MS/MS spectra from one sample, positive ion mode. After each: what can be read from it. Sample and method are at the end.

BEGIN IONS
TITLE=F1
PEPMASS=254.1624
195.114 100 C10H15N2O2+ (CH5N3 lost)
167.118 26 C9H15N2O+ (C2H5N3O lost)
125.071 17 C6H9N2O+
196.118 11
197.127 9
98.061 8 C5H8NO+
254.162 8 precursor
169.135 6 C9H17N2O+ (C2H3N3O lost)
194.128 6
168.120 6
END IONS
[M+H]+ of C11H19N5O2; a weak lead is Verpacamide A, NC(N)=NCCCC1NC(=O)C2CCCN2C1=O or something close to it. RT = 0.4 min.
Structure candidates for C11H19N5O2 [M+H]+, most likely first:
67% Verpacamide A, NC(N)=NCCCC1NC(=O)C2CCCN2C1=O
33% none of these

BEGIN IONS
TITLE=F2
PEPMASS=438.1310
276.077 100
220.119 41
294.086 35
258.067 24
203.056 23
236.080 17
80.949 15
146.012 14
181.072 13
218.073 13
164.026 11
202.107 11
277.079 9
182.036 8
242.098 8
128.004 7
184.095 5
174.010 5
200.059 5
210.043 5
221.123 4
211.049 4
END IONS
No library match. Ranked ion formulas (unconfirmed): C19H26ClNNaO7+ 0.10. Neutral losses: C6H10O5 to 276.077, C6H12O6 to 258.067. RT = 0.6 min

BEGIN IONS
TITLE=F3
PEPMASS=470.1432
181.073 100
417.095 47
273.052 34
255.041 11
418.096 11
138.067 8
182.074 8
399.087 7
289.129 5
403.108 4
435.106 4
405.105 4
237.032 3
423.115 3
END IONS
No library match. Ranked ion formulas (unconfirmed): C22H25NNaO9+ 0.15. RT = 0.7 min

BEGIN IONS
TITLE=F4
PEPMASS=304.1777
245.130 100 C14H17N2O2+ (CH5N3 lost)
217.133 39
304.175 16
200.110 12 C13H14NO+
120.081 12 C8H10N+
175.089 11 C10H11N2O+
172.116 10
98.063 9
246.130 8
167.023 7
185.000 5
END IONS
[M+H]+ of C15H21N5O2; probably N=C(N)NCCCC1NC(=O)C(Cc2ccccc2)NC1=O or a near isomer. Likely class: Carboxylic acids and derivatives. RT = 0.9 min.
Structure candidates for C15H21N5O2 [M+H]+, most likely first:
79% N=C(N)NCCCC1NC(=O)C(Cc2ccccc2)NC1=O
21% none of these

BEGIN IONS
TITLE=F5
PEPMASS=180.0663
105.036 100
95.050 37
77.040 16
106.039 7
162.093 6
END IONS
The ion is C9H10NO3+. A better scan would help confirm this. Much of the strong signal is not assigned to this ion. RT = 1.5 min

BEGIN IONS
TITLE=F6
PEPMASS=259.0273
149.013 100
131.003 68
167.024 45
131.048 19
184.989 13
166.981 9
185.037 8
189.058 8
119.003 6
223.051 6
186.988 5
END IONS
Reads as metal adduct ion. RT = 3.5 min

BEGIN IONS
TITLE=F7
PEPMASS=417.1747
417.175 100 precursor
355.174 20 C16H28NaO7+ (CH2O3 lost)
273.133 6 C11H22NaO6+
357.152 4
287.074 3 C10H16NaO8+
219.014 2
356.171 2
231.064 2
347.107 2
END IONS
[M+Na]+ of C17H30O10; probably CCCC(C)OC1OC(COC(=O)CC(C)(O)CC(=O)O)C(O)C(O)C1O or a near isomer. RT = 3.9 min.
Structure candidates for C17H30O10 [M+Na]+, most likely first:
72% CCCC(C)OC1OC(COC(=O)CC(C)(O)CC(=O)O)C(O)C(O)C1O
28% none of these

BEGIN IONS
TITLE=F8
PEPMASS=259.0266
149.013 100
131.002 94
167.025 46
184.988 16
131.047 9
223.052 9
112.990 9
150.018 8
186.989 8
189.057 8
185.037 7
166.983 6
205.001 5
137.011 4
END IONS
Reads as metal adduct ion. RT = 4.2 min

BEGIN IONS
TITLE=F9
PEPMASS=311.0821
156.078 100 C6H10N3O2+ (*Nc1cc(OC)nc(OC)n1)
156.013 39 C6H6NO2S+ (*S(=O)(=O)c1ccc(N)cc1)
108.045 35 C6H6NO+
92.051 19 C6H6N+ (*c1ccc(N)cc1)
311.082 18 precursor
154.063 11 C6H8N3O2+ (*Nc1cc(OC)nc(OC)n1)
245.105 11 C12H13N4O2+ (H2O2S lost)
173.060 8
155.070 8
218.024 7 C6H8N3O4S+ (*S(=O)(=O)Nc1cc(OC)nc(OC)n1)
157.081 7
230.081 4
141.054 4
127.051 4
110.061 3
125.059 3
END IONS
Likely Sulfadimethoxine, COc1cc(NS(=O)(=O)c2ccc(N)cc2)nc(OC)n1 (C12H14N4O4S, [M+H]+). Likely class: Benzene and substituted derivatives. RT = 4.4 min.
Structure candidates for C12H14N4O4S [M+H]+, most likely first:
79% Sulfadimethoxine, COc1cc(NS(=O)(=O)c2ccc(N)cc2)nc(OC)n1
9% sulphamoprine, COc1cc(OC)nc(NS(=O)(=O)c2ccc(N)cc2)n1
5% Sulfadoxine, COc1ncnc(NS(=O)(=O)c2ccc(N)cc2)c1OC
7% none of these

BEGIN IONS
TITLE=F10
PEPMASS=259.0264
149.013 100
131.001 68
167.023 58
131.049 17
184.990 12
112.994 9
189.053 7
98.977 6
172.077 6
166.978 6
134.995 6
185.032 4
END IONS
Reads as metal adduct ion. RT = 5.2 min

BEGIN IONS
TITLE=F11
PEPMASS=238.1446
178.123 100 C11H16NO+ (C2H4O2 lost)
136.113 35 C9H14N+
148.076 19 C9H10NO+ (C4H10O2 lost)
238.146 10 precursor
109.064 10 C7H9O+
179.128 9
150.129 7 C10H16N+ (C3H4O3 lost)
119.087 5 C9H11+
149.082 5
137.098 5 C9H13O+
108.084 4
121.091 3
END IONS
Ion C13H20NO3+, likely [M+H]+ of C13H19NO3; structure open. RT = 5.4 min

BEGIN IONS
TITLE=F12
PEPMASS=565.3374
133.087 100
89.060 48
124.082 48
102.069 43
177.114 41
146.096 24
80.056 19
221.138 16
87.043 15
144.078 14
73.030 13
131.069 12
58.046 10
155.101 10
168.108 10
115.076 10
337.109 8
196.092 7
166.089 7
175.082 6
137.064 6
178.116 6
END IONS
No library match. No formula scored well. By mass alone: 89.060 C4H9O2+, 73.030 C3H5O2+. RT = 5.5 min

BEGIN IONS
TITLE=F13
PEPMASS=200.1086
109.053 100
200.109 22 precursor
106.066 18 C7H8N+ (C6H6O lost)
108.046 13 C6H6NO+ (C7H8 lost)
107.073 10
110.057 4
185.084 4
END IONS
[M+H]+ of C13H13NO; a weak lead is 3-(4-methylanilino)phenol, Cc1ccc(Nc2cccc(O)c2)cc1 or something close to it. Likely class: Benzene and substituted derivatives. RT = 5.6 min

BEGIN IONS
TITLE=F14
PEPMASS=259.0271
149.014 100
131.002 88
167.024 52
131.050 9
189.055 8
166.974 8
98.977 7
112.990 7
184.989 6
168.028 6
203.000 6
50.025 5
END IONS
Reads as metal adduct ion. RT = 5.8 min

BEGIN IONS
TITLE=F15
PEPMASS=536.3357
184.075 100 C5H15NO4P+
104.108 20 C5H14NO+
536.336 19 precursor
185.078 7
520.338 5
258.115 4 C15H16NO3+
534.315 4
86.098 3
125.000 3
END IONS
Tentatively the lipid LPC 18:2;O (C26H50NO8P, [M+H]+). RT = 6.1 min

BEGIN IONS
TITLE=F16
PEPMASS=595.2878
335.260 100 C21H35O3+
336.261 27
155.012 13 C3H8O5P+
437.193 11 C19H34O9P+
261.223 9 C18H29O+
337.266 6
261.037 5
149.133 5 C11H17+
173.022 4 C3H10O6P+
135.119 4 C10H15+
335.075 4 C9H20O11P+
121.103 4 C9H13+
98.986 4 H4O4P+
107.088 4
147.116 4
133.102 4
95.087 3
243.212 3
109.102 3
END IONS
Likely the lipid LPI 18:3 (C27H47O12P, [M+H]+). RT = 6.3 min

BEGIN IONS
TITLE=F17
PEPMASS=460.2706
119.087 100 C9H11+
135.082 50 C9H11O+
107.087 17 C8H11+
120.091 9
129.055 7 C6H9O3+
111.045 5 C6H7O2+
119.050 4
415.215 3
END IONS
Tentative composition C26H38NO6+. A better scan would help confirm this. RT = 6.3 min

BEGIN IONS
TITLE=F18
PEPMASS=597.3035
337.275 100 C21H37O3+
338.279 25
155.012 14 C3H8O5P+
263.238 6 C18H31O+
173.022 5 C3H10O6P+
261.038 5
98.985 5 H4O4P+
335.075 4 C9H20O11P+
95.086 3
339.282 3
109.102 3
END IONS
Tentatively the lipid LPI 18:2 (C27H49O12P, [M+H]+). RT = 6.6 min

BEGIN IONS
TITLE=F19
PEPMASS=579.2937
155.011 100 C3H8O5P+
337.275 36 C21H37O3+
263.238 25 C18H31O+
98.984 17 H4O4P+
245.228 10 C18H29+
109.102 9 C8H13+
338.279 9
317.065 8
123.119 7 C9H15+
175.151 5
137.134 5 C10H17+
163.151 4 C12H19+
264.241 4
95.087 4 C7H11+
156.015 4
147.118 4
135.119 4
161.135 4
173.023 4
81.070 3
109.029 3
133.102 3
END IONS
Tentative composition C27H48O11P+. Likely class: Glycerophospholipids. RT = 6.6 min

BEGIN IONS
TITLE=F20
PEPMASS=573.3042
313.275 100 C19H37O3+
314.278 23
155.012 12 C3H8O5P+
261.038 3
239.238 3
315.281 3
98.985 3
END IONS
Likely the lipid LPI 16:0 (C25H49O12P, [M+H]+). RT = 6.8 min

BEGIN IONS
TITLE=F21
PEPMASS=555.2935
155.012 100 C3H8O5P+
313.275 46 C19H37O3+
98.986 17 H4O4P+
239.240 12 C16H31O+
314.279 8
317.065 6 C9H18O10P+
123.120 6
401.292 5 C22H41O6+
95.088 5 C7H11+
393.245 5 C19H38O6P+
473.201 5
97.102 4 C7H13+
156.015 3
END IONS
Likely the lipid LPI 16:0 (C25H49O12P, [M+H-H2O]+). RT = 6.8 min

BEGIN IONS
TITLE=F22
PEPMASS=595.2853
595.287 100 precursor
283.020 76
313.275 65 C19H37O3+
415.224 48 C19H37NaO6P+
433.236 26 C19H39NaO7P+
265.008 21
416.231 14
314.282 14
357.057 11 C9H19NaO11P+
203.053 10
353.266 8
434.241 8
339.289 4 C19H40NaO3+
195.007 4
176.997 4
577.278 3 C25H47NaO11P+ (H2O lost)
337.277 3
284.024 3
END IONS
Likely the lipid LPI 16:0 (C25H49O12P, [M+Na]+). RT = 6.8 min

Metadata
Source given for the study: food metagenome
Acquired on: maXis
Extract: ethanol-water
Material: food
Method: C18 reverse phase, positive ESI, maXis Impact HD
Study: GFOP - Food - Plate1-26;28
